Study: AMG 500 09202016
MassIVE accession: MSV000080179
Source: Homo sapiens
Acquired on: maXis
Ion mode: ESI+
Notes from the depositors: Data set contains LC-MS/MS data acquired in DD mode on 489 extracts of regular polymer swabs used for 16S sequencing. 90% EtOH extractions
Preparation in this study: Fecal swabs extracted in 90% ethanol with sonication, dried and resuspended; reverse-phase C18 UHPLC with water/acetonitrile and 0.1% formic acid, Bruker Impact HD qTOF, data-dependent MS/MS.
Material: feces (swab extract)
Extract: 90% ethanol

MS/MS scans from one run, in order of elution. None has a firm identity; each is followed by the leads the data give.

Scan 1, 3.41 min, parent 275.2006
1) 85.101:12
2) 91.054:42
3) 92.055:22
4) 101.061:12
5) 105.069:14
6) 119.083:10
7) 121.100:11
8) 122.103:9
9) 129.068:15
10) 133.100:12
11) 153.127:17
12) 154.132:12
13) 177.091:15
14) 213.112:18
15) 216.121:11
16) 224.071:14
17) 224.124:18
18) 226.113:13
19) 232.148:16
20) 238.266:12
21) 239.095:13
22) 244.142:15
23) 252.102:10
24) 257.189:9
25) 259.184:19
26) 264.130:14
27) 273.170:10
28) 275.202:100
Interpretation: Neutral losses: H2O to 257.189. Small ions: 153.127 C10H17O+, 133.100 C10H13+, 121.100 C9H13+, 91.054 C7H7+, 85.101 C6H13+. Commonly read as 91.054 (benzyl or tropylium), though other structures fit. No confident formula. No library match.

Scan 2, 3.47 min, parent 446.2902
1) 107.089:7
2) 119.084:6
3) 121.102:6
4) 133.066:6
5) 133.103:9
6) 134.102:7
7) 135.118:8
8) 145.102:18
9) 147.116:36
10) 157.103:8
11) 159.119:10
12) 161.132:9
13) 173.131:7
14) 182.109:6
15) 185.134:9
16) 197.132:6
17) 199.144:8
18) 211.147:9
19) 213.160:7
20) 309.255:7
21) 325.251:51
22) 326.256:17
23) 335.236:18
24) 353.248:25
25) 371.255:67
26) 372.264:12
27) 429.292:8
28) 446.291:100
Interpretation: Small ions: 161.132 C12H17+. No confident formula. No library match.

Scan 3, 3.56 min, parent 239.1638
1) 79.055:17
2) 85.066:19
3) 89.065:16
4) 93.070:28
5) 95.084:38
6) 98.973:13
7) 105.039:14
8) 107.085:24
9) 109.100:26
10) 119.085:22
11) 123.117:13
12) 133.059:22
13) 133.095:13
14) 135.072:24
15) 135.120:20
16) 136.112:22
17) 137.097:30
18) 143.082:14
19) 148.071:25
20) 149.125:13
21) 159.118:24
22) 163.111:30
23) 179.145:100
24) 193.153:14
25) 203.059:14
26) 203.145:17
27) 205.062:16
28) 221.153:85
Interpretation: Neutral losses: H2O to 221.153. Peaks explained: 221.153 C14H21O2+, 163.111 C11H15O+, 119.085 C9H11+, 109.100 C8H13+, 107.085 C8H11+, 93.070 C7H9+. Ion formula C14H23O3+; adduct and structure open.

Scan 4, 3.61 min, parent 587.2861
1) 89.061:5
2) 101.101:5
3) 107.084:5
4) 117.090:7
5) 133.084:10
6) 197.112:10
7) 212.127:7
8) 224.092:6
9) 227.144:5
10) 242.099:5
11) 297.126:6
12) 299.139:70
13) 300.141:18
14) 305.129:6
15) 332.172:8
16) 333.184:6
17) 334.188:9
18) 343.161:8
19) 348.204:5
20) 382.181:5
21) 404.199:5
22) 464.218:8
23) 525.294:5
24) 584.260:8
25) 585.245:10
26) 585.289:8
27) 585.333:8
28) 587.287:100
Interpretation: Main product ions: 343.161 C14H23N4O6+, 299.139 C17H19N2O3+, 212.127 C11H18NO3+, 197.112 C6H17N2O5+. Tentative composition C33H39N4O6+. Likely class: Tetrapyrroles and derivatives. Confidence 0.86.

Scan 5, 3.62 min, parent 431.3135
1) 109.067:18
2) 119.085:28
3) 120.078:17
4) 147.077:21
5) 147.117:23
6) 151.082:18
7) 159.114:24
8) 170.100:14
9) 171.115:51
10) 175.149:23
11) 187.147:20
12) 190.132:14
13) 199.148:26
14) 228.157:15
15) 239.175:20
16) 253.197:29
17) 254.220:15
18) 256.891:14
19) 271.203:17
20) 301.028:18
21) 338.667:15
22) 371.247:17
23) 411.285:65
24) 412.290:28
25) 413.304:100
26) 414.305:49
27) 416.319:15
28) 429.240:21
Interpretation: Ion formula C27H43O4+; adduct and structure open. A better scan would help confirm this.

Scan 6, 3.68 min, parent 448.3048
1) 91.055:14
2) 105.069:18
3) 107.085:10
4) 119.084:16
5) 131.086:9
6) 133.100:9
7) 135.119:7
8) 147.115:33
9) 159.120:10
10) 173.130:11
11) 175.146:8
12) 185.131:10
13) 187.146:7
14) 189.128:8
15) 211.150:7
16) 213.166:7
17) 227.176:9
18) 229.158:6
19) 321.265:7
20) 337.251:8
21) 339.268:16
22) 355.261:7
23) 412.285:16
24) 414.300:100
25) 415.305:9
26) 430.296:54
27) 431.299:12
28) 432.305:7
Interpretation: Assigned ions: 339.268 C24H35O+, 105.069 C8H9+. Ion formula C26H42NO5+; adduct and structure open.

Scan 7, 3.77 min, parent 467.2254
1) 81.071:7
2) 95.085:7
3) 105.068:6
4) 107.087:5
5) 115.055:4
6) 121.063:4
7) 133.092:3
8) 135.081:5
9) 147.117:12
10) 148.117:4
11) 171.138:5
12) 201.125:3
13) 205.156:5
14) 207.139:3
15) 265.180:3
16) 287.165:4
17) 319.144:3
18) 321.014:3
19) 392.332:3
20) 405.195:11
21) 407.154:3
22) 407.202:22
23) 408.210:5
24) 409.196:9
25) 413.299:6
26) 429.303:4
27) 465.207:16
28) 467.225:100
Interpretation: Tentative composition C22H36NaO9+.

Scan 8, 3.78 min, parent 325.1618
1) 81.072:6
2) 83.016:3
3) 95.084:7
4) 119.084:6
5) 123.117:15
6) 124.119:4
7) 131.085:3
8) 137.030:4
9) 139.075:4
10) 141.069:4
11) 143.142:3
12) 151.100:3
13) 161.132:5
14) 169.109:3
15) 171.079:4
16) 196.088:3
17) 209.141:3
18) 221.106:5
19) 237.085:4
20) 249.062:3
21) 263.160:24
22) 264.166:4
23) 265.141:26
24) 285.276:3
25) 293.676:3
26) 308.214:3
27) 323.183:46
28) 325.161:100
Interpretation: Neutral losses: C2H4O2 to 265.141. Fragment formulas: 265.141 C13H22NaO4+, 123.117 C9H15+, 119.084 C9H11+. Tentative composition C15H26NaO6+.

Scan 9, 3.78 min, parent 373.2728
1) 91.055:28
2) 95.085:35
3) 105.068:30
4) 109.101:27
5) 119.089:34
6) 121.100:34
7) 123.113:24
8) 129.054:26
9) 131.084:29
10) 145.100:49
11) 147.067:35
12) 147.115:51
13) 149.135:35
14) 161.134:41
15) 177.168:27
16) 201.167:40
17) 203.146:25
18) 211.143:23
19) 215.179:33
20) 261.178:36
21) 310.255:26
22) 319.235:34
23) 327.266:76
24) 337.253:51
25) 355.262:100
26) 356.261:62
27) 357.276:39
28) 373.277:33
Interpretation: Neutral losses: H2O to 355.262, CH2O2 to 327.266. Ion formula C24H37O3+; adduct and structure open.

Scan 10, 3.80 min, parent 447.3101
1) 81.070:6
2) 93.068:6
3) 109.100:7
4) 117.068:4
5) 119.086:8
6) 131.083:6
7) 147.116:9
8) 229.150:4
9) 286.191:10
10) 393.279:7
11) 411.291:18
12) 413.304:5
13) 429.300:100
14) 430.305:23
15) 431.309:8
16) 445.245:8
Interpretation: Fragment formulas: 429.300 C27H41O4+, 147.116 C11H15+. C27H43O5+; most likely C27H42O5 as [M+H]+. No structure assigned. Confidence 0.81.
Candidates for C27H42O5 [M+H]+, with the chance of each: 0.22 CC1CCC2(OC1)OC1CC3C4CCC5CC(O)CCC5(C)C4C(=O)C(O)C3(C)C1C2C; 0.08 CC(CCC(=O)O)C1CCC2(C)C3C(=O)CC4C(C)(C)C(O)CCC4(C)C3C(=O)CC12C; 0.70 something else

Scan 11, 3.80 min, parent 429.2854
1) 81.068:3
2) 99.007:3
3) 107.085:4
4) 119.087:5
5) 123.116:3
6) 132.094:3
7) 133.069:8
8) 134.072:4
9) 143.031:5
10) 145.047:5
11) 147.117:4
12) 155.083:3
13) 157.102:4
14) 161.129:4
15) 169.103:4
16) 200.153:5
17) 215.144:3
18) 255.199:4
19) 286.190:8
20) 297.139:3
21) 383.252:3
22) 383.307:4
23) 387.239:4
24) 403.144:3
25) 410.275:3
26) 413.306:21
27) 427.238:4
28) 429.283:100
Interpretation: Small ions: 107.085 C8H11+, 99.007 C4H3O3+. No confident formula. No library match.

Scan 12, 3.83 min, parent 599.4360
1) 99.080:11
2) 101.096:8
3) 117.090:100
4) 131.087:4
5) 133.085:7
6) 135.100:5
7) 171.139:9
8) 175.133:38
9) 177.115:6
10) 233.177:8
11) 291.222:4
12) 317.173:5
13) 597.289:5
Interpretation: [M+H]+ of C30H62O11; probably PPG (10), CC(O)COC(C)COC(C)COC(C)COC(C)COC(C)COC(C)COC(C)COC(C)COC(C)CO or a near isomer. Likely class: Organooxygen compounds. Confidence 0.89.
Candidates for C30H62O11 [M+H]+, with the chance of each: 0.23 PPG (10), CC(O)COC(C)COC(C)COC(C)COC(C)COC(C)COC(C)COC(C)COC(C)COC(C)CO; 0.09 CC(O)COC(C)COC(C)COC(C)COC(C)COCC(C)OCC(C)OCC(C)OCC(C)OCC(C)O; 0.68 something else

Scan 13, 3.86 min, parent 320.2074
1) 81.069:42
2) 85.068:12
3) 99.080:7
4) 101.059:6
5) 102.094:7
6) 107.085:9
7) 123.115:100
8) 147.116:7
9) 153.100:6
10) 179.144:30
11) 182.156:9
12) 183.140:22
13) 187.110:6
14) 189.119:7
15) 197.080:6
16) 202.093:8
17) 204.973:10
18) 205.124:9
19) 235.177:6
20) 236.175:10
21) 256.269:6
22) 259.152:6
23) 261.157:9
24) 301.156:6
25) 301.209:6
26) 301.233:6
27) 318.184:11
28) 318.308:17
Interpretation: Tentative composition C15H30NO6+. A better scan would help confirm this.

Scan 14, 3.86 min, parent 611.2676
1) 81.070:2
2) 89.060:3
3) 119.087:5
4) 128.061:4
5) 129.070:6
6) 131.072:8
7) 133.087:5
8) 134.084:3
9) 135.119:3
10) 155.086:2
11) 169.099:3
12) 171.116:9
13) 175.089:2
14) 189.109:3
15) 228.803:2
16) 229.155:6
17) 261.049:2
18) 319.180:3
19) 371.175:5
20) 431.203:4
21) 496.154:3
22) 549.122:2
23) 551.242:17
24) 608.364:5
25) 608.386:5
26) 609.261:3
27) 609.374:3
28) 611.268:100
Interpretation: Neutral losses: C6H12O6 to 431.203. Tentative composition C28H44NaO13+.

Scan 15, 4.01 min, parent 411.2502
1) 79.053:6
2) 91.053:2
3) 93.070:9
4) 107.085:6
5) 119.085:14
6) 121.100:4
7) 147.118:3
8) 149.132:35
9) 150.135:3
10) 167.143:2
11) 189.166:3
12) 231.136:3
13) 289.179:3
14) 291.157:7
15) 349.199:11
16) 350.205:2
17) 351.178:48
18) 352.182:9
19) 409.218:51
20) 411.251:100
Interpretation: Tentative composition C24H36NaO4+. A better scan would help confirm this.

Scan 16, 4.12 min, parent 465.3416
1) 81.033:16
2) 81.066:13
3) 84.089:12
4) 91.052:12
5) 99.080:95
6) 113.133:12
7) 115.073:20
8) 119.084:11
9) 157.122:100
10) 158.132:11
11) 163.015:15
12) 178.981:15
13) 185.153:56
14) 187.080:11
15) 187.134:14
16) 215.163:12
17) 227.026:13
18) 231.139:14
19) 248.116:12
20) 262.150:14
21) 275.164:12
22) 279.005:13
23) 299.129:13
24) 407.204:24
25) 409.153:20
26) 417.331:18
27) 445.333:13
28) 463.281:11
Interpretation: Tentative composition C24H49O8+. Much of the strong signal is not assigned to this ion.

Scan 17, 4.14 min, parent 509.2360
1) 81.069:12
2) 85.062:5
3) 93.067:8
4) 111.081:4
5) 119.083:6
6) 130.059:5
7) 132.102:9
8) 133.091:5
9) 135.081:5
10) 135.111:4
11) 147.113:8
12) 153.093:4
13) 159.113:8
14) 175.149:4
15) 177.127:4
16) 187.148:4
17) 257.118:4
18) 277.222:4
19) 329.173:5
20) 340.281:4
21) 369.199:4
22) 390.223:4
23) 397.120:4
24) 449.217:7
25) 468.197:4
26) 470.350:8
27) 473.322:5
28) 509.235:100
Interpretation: Neutral losses: C6H12O6 to 329.173. Fragment formulas: 449.217 C24H33O8+, 135.081 C9H11O+, 81.069 C6H9+. Tentative composition C24H38NaO10+.

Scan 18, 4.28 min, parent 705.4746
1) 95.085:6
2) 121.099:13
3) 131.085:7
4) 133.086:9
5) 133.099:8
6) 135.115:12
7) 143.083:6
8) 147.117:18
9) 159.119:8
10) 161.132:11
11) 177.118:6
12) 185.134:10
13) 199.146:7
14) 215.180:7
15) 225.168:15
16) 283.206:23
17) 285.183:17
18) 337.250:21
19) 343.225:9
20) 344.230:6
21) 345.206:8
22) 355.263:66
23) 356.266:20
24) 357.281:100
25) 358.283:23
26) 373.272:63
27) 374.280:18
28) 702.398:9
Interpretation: Small ions: 161.132 C12H17+, 147.117 C11H15+, 131.085 C10H11+, 95.085 C7H11+. No confident formula. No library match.

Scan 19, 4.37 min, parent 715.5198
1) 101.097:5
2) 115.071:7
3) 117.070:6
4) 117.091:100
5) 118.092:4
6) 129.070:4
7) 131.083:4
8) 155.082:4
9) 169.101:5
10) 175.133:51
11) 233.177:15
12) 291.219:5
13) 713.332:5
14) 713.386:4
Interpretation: Ion formula C36H75O13+; adduct and structure open. A better scan would help confirm this. Confidence 0.97.
Candidates for C36H74O13 [M+H]+, with the chance of each: 0.39 PPG (12), CC(O)COC(C)COC(C)COC(C)COC(C)COC(C)COC(C)COC(C)COC(C)COC(C)COC(C)COC(C)CO; 0.61 something else
